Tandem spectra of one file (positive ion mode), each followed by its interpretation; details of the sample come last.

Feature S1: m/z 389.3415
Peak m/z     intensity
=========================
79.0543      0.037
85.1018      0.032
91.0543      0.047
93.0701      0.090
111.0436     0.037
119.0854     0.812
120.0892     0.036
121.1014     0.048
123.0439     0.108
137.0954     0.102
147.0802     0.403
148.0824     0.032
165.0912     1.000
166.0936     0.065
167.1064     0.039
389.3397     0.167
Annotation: Formula candidates: C26H45O2+, score 0.74. Under C26H45O2+: fragment formulas: 165.0912 C10H13O2+, 147.0802 C10H11O+, 137.0954 C9H13O+, 123.0439 C7H7O2+, 119.0854 C9H11+, 93.0701 C7H9+, 91.0543 C7H7+. Observed at 955 s.

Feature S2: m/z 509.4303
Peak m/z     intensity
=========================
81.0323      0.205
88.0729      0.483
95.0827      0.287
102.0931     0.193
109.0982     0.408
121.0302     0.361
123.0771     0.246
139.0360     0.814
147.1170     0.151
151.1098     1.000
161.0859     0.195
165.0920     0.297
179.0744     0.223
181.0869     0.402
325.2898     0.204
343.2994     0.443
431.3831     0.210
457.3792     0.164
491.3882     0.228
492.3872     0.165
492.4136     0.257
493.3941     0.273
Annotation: Ion formula C30H57N2O4+; adduct and structure open. Another ion of the same compound would help confirm this. Observed at 954 s.

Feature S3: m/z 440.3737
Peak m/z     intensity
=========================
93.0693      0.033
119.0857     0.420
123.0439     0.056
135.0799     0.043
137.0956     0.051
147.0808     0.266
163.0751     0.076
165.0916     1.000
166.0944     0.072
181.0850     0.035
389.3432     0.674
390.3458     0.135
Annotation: Formula candidates: C26H50NO4+, score 0.90. The first would be C26H49NO4 as [M+H]+. Under C26H50NO4+: fragments: 165.0916 C10H13O2+, 163.0751 C10H11O2+, 147.0808 C10H11O+, 137.0956 C9H13O+, 135.0799 C9H11O+, 123.0439 C7H7O2+, 119.0857 C9H11+. Observed at 955 s.

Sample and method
Sample origin: Euphorbia milii
Acquired on: Maxis II q-TOF
Preparation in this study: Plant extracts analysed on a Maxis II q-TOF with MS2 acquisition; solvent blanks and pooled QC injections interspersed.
Title: Various plant parts
Keywords: Euphorbia, LC-MS
